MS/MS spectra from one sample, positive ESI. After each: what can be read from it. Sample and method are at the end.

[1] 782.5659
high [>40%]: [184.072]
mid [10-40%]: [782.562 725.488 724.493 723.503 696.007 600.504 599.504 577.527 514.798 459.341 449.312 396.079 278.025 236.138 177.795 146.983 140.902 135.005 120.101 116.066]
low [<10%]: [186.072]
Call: Tentatively the lipid PC 36:4 (C44H80NO8P, [M+H]+). RT = 452 s.
Peaks:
  782.562 C44H81NO8P+ precursor
  724.493 C40H71NO8P+ loss of C4H10
  600.504 C35H71NO4P+
  599.504 C39H67O4+
  577.527 C34H74O4P+
  459.341 C29H47O4+
  184.072 C5H15NO4P+
  146.983 C4H4O4P+
  120.101 C5H14NO2+

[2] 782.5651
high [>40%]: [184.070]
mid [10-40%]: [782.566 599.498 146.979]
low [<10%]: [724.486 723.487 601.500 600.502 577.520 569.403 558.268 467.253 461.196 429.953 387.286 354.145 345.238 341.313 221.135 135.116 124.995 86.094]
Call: Best ion formula, uncertain: C44H81NO8P+. RT = 454 s

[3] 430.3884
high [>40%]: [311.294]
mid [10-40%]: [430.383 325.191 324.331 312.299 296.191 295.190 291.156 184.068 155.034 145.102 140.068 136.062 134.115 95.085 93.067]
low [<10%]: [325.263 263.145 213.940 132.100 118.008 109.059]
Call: Best ion formula, uncertain: C25H52NO4+. Some main peaks are unassigned, so the spectrum may be mixed. RT = 476 s

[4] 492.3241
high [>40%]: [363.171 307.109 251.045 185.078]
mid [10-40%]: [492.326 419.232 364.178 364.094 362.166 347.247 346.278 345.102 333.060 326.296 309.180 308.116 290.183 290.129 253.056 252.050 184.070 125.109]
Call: Best ion formula, uncertain: C28H47NO4P+. Another ion of the same compound would help confirm this. RT = 498 s.
Peaks:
  492.326 C28H47NO4P+ precursor
  419.232 C24H36O4P+ loss of C4H11N
  363.171 C20H28O4P+
  307.109 C16H20O4P+
  251.045 C12H12O4P+

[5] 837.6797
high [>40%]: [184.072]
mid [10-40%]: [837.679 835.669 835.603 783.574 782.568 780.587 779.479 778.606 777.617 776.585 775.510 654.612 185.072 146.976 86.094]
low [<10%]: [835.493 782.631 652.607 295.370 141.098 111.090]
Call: Neutral losses: C3H9N to 778.606. RT = 546 s

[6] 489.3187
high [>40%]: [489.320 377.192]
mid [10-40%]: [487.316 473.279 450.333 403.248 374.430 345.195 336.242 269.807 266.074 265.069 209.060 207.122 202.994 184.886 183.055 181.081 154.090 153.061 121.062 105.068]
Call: Best ion formula, uncertain: C27H46NaO6+. Another ion of the same compound would help confirm this. RT = 561 s

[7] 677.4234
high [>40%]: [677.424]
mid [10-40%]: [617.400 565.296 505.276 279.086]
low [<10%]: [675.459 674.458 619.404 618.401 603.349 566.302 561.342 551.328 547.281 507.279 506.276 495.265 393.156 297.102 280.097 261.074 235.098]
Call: Neutral losses: C2H4O2 to 617.400. RT = 576 s

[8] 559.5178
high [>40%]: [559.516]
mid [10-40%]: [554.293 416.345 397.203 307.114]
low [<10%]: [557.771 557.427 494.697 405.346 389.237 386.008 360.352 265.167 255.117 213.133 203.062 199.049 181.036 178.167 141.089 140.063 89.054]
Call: Best ion formula, uncertain: C34H68N2NaO2+. Another ion of the same compound would help confirm this. RT = 626 s

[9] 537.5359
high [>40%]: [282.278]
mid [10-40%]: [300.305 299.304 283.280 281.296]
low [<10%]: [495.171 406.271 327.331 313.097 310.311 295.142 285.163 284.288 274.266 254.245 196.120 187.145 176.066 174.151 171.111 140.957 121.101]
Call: Ion C34H69N2O2+, likely [M+H]+ of C34H68N2O2; structure open. Class: Fatty Acyls. RT = 629 s.
Possible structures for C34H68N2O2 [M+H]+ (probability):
  N-[2-(hexadecanoylamino)ethyl]hexadecanamide, CCCCCCCCCCCCCCCC(=O)NCCNC(=O)CCCCCCCCCCCCCCC, p=38%
  2-hexyl-N-[2-(2-hexyldecanoylamino)ethyl]decanamide, CCCCCCCCC(CCCCCC)C(=O)NCCNC(=O)C(CCCCCC)CCCCCCCC, p=4%
  not listed, p=58%
Peaks:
  310.311 C20H40NO+
  299.304 C18H39N2O+
  282.278 C18H36NO+
  281.296 C18H37N2+
  254.245 C16H32NO+
  187.145 C9H19N2O2+
  171.111 C8H15N2O2+
  121.101 C9H13+

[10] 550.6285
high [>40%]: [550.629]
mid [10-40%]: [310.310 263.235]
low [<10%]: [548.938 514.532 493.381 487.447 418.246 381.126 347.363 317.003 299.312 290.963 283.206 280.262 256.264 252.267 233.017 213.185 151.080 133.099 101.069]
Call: Best ion formula, uncertain: C38H80N+. RT = 685 s

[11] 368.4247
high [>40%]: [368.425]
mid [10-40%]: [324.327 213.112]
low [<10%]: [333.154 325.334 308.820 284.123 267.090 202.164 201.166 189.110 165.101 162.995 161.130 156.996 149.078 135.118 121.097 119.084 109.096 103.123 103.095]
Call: Best ion formula, uncertain: C25H54N+. RT = 718 s

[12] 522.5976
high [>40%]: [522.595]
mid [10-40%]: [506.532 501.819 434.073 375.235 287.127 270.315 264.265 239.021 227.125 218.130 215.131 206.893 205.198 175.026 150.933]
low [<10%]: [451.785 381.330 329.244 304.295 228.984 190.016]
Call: Best ion formula, uncertain: C36H76N+. Some main peaks are unassigned, so the spectrum may be mixed. RT = 736 s

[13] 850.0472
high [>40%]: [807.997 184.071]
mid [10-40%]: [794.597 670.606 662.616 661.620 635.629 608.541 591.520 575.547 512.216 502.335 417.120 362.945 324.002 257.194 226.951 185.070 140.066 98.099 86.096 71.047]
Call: Neutral losses: C3H6 to 807.997. Low-mass fragments fit 86.096 C5H12N+. RT = 798 s

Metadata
Source given for the study: Homo sapiens
Mass spectrometer: maXis
Preparation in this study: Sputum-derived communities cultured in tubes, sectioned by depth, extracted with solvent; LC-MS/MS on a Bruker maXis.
Run details: treatment: untreated; material: sputum culture section
Data set: 3D WinCF Tubes
Keywords: cystic fibrosis
Accession: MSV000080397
